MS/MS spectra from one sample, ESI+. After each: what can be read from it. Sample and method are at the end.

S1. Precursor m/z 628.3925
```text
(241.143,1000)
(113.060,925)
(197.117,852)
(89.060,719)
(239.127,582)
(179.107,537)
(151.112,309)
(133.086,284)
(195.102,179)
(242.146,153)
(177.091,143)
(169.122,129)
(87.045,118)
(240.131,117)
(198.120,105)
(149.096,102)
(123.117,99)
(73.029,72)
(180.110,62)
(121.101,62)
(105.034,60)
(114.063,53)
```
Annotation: Best ion formula, uncertain: C29H58NO13+. Confidence 0.59. Retention 472 s.
Annotated peaks: 73.029 = C3H5O2+; 87.045 = C4H7O2+; 89.060 = C4H9O2+; 105.034 = C7H5O+; 113.060 = C6H9O2+; 121.101 = C9H13+; 123.117 = C9H15+; 149.096 = C10H13O+; 151.112 = C10H15O+; 169.122 = C10H17O2+; 177.091 = C11H13O2+; 179.107 = C11H15O2+; 195.102 = C11H15O3+; 197.117 = C11H17O3+; 239.127 = C13H19O4+; 241.143 = C13H21O4+

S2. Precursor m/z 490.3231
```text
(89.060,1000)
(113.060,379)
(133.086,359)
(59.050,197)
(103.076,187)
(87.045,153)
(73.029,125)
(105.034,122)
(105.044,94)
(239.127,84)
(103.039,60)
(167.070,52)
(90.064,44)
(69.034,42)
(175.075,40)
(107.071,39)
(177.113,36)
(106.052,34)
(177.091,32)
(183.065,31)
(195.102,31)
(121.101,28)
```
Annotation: [M+NH4]+ of C21H44O11; a weak lead is COCCOCCOCCOCCOCCOCCOCCOCCOCCOCCO or something close to it. Confidence 0.51. Retention 476 s.
Structure candidates for C21H44O11 [M+NH4]+, most likely first: COCCOCCOCCOCCOCCOCCOCCOCCOCCOCCO: 0.33; not listed: 0.67
Annotated peaks: 59.050 = C3H7O+; 69.034 = C4H5O+; 73.029 = C3H5O2+; 87.045 = C4H7O2+; 89.060 = C4H9O2+; 103.039 = C4H7O3+; 103.076 = C5H11O2+; 105.034 = C7H5O+; 113.060 = C6H9O2+; 167.070 = C9H11O3+; 175.075 = C11H11O2+; 239.127 = C13H19O4+

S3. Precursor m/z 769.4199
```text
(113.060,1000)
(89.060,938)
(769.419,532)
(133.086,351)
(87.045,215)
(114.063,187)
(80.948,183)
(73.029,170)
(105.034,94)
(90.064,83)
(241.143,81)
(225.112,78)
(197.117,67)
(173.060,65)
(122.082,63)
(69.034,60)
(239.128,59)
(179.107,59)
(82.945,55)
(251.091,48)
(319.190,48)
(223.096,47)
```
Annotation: By mass alone: 122.082 C4H12NO3+, 89.060 C4H9O2+, 87.045 C4H7O2+, 73.029 C3H5O2+. Retention 472 s.

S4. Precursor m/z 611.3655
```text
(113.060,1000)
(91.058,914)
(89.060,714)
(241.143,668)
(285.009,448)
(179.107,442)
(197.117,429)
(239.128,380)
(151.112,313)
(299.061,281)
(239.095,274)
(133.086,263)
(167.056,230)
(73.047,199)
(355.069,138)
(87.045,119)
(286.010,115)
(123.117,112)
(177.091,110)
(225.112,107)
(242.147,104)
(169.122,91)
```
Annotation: By mass alone: 89.060 C4H9O2+, 87.045 C4H7O2+. Retention 471 s.

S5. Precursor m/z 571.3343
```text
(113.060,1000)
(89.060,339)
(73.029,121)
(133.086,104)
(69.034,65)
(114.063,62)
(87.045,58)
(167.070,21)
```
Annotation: Best ion formula, uncertain: C26H51O13+. Confidence 0.61. Retention 473 s.
Structure candidates for C26H50O13 [M+H]+, most likely first: C=C(C)C(=O)OCCOCCOCCOCCOCCOCCOCCOCCOCCOCCOCCO: 0.32; not listed: 0.68
Annotated peaks: 69.034 = C4H5O+; 73.029 = C3H5O2+; 87.045 = C4H7O2+; 89.060 = C4H9O2+; 113.060 = C6H9O2+

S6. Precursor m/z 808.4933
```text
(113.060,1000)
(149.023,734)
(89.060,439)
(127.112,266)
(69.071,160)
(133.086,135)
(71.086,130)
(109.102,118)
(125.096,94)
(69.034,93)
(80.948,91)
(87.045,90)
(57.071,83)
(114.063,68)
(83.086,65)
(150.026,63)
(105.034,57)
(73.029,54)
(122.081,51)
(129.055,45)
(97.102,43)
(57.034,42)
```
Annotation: Tentatively C=C(C)C(=O)OCCOCCOCCOCCOCCOCCOCCOCCOCCOCCOCCOCCOCCOCCOCCOCCO (C36H70O18, [M+NH4]+). This scan alone may not settle the call. Confidence 0.53. Retention 467 s.
Structure candidates for C36H70O18 [M+NH4]+, most likely first: C=C(C)C(=O)OCCOCCOCCOCCOCCOCCOCCOCCOCCOCCOCCOCCOCCOCCOCCOCCO: 0.53; not listed: 0.47
Annotated peaks: 57.034 = C3H5O+; 57.071 = C4H9+; 69.034 = C4H5O+; 69.071 = C5H9+; 71.086 = C5H11+; 73.029 = C3H5O2+; 83.086 = C6H11+; 87.045 = C4H7O2+; 89.060 = C4H9O2+; 97.102 = C7H13+; 105.034 = C7H5O+; 109.102 = C8H13+; 113.060 = C6H9O2+; 125.096 = C8H13O+; 127.112 = C8H15O+; 129.055 = C6H9O3+

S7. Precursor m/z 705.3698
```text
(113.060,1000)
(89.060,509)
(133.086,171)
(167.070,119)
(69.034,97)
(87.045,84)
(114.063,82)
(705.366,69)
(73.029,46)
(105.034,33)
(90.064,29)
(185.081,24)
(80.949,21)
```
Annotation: By mass alone: 89.060 C4H9O2+, 87.045 C4H7O2+. Formula candidates: C34H57O15+ (86% of fragment height). Retention 471 s.

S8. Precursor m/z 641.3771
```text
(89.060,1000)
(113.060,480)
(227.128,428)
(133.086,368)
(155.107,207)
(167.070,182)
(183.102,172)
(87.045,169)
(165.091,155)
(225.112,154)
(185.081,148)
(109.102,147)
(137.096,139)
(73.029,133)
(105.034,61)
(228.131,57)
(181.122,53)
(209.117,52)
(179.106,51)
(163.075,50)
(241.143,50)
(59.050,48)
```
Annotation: By mass alone: 89.060 C4H9O2+, 87.045 C4H7O2+, 73.029 C3H5O2+. Formula candidates: C30H57O14+ (97% of fragment height). Retention 467 s.

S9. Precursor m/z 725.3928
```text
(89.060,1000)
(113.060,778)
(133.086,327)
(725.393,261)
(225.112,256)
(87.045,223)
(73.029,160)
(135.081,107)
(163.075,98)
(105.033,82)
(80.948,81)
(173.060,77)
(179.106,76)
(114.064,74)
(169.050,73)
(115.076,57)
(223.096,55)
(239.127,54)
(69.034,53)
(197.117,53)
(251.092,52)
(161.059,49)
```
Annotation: By mass alone: 89.060 C4H9O2+, 87.045 C4H7O2+, 73.029 C3H5O2+. Formula candidates: C34H61O16+ (93% of fragment height); C41H57O11+ (93% of fragment height). Retention 471 s.

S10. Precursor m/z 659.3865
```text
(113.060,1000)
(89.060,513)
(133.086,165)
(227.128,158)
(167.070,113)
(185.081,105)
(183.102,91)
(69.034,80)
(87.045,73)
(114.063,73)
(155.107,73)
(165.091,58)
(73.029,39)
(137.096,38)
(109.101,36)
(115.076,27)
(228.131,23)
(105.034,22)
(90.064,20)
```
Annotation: Best ion formula, uncertain: C30H59O15+. Another ion of the same compound would help confirm this. Confidence 0.69. Retention 467 s.
Annotated peaks: 69.034 = C4H5O+; 87.045 = C4H7O2+; 89.060 = C4H9O2+; 113.060 = C6H9O2+; 155.107 = C9H15O2+; 165.091 = C10H13O2+; 167.070 = C9H11O3+; 183.102 = C10H15O3+; 185.081 = C9H13O4+; 227.128 = C12H19O4+

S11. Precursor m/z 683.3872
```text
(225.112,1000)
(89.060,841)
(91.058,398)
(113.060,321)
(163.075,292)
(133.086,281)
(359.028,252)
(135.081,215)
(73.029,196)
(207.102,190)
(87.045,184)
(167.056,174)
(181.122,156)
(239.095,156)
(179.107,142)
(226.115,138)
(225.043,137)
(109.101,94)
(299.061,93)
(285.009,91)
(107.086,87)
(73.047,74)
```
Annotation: By mass alone: 89.060 C4H9O2+, 87.045 C4H7O2+, 73.029 C3H5O2+. Retention 474 s.

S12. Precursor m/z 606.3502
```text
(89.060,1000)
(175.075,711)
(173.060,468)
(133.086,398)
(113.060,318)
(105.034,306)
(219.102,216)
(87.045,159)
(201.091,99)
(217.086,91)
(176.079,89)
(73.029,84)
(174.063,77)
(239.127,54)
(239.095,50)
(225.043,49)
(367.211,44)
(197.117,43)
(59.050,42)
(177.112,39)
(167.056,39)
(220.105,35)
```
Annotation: By mass alone: 89.060 C4H9O2+, 87.045 C4H7O2+, 73.029 C3H5O2+. Retention 471 s.

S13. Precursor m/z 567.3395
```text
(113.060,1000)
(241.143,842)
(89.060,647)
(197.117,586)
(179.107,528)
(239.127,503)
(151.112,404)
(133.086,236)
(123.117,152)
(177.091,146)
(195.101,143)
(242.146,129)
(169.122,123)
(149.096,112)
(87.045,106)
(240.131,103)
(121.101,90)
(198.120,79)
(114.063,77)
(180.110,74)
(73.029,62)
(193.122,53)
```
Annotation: By mass alone: 89.060 C4H9O2+, 87.045 C4H7O2+, 73.029 C3H5O2+. Retention 473 s.

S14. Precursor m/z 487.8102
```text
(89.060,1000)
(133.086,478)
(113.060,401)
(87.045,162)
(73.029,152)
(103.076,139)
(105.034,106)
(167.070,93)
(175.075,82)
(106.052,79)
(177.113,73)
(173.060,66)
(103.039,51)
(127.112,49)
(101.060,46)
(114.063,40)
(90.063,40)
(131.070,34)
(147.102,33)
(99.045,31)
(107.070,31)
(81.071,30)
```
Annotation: By mass alone: 103.039 C4H7O3+, 89.060 C4H9O2+, 87.045 C4H7O2+, 73.029 C3H5O2+. Retention 477 s.

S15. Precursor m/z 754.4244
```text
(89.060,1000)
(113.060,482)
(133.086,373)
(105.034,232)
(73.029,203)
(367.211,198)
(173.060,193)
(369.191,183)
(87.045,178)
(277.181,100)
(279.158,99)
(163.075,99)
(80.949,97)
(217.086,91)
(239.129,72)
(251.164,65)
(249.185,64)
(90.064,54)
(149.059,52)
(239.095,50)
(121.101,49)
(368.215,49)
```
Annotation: By mass alone: 89.060 C4H9O2+, 87.045 C4H7O2+, 73.029 C3H5O2+. Retention 468 s.

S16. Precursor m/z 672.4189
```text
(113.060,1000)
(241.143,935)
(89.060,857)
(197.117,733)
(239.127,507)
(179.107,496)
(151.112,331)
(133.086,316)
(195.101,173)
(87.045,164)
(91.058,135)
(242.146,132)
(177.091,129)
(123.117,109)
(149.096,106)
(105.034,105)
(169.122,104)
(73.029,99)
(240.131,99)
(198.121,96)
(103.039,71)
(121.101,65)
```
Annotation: Best ion formula, uncertain: C31H62NO14+. Confidence 0.61. Retention 467 s.
Annotated peaks: 73.029 = C3H5O2+; 87.045 = C4H7O2+; 89.060 = C4H9O2+; 103.039 = C4H7O3+; 105.034 = C7H5O+; 113.060 = C6H9O2+; 121.101 = C9H13+; 123.117 = C9H15+; 149.096 = C10H13O+; 151.112 = C10H15O+; 169.122 = C10H17O2+; 177.091 = C11H13O2+; 179.107 = C11H15O2+; 195.101 = C11H15O3+; 197.117 = C11H17O3+; 239.127 = C13H19O4+; 241.143 = C13H21O4+

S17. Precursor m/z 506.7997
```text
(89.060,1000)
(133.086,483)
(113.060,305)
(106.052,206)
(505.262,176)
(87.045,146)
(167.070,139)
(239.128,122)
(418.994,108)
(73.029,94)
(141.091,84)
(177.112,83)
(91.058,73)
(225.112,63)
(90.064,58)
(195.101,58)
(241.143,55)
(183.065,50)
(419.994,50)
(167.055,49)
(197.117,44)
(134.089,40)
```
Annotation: By mass alone: 89.060 C4H9O2+, 87.045 C4H7O2+, 73.029 C3H5O2+. Retention 469 s.

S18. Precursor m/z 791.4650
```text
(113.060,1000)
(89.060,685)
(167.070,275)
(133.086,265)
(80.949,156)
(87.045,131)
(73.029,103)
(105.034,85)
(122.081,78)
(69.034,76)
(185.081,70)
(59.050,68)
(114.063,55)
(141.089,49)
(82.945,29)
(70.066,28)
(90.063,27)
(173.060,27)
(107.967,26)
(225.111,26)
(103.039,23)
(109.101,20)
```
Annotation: By mass alone: 122.081 C4H12NO3+, 89.060 C4H9O2+, 87.045 C4H7O2+, 73.029 C3H5O2+, 59.050 C3H7O+. Retention 466 s.

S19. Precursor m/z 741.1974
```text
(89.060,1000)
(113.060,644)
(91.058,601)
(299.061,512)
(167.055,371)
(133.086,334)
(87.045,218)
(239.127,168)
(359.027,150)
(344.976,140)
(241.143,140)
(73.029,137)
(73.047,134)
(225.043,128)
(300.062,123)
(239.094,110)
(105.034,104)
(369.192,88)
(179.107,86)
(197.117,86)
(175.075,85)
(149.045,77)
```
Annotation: By mass alone: 89.060 C4H9O2+, 87.045 C4H7O2+, 73.029 C3H5O2+. Retention 468 s.

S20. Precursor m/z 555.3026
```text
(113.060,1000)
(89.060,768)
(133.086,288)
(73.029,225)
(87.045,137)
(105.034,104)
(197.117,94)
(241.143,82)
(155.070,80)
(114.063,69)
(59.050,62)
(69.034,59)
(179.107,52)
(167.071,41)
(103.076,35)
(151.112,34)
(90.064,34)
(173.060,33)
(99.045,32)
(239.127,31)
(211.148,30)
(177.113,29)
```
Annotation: By mass alone: 89.060 C4H9O2+, 87.045 C4H7O2+, 73.029 C3H5O2+, 59.050 C3H7O+. Formula candidates: C25H47O13+ (93% of fragment height). Retention 474 s.

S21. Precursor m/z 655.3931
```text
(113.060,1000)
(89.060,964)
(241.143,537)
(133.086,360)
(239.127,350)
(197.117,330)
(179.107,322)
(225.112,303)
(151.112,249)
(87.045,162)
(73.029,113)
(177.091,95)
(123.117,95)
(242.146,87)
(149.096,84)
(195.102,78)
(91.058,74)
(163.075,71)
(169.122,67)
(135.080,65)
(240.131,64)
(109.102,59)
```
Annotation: By mass alone: 89.060 C4H9O2+, 87.045 C4H7O2+, 73.029 C3H5O2+. Formula candidates: C31H59O14+ (94% of fragment height). Retention 469 s.

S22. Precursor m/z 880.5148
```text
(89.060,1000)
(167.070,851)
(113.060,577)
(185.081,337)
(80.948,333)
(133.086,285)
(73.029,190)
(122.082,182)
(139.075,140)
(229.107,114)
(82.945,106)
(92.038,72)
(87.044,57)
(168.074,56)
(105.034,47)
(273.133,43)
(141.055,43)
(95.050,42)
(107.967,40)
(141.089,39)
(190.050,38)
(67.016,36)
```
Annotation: By mass alone: 89.060 C4H9O2+, 87.044 C4H7O2+, 73.029 C3H5O2+. Retention 468 s.

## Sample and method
Source: Theonella swinhoei
Mass spectrometer: Q Exactive
Study design: Extracts of whole Theonella swinhoei (yellow chemotype) sponge were compared with two Entotheonella-enriched cell fractions obtained by differential centrifugation. The aim is to link the sponge's polyketides and modified peptides to the Entotheonella symbiont.
Run details: strain: yellow chemotype
Title: Theonella swinhoei (yellow chemotype) and Entotheonella enriched cell fractions
Repository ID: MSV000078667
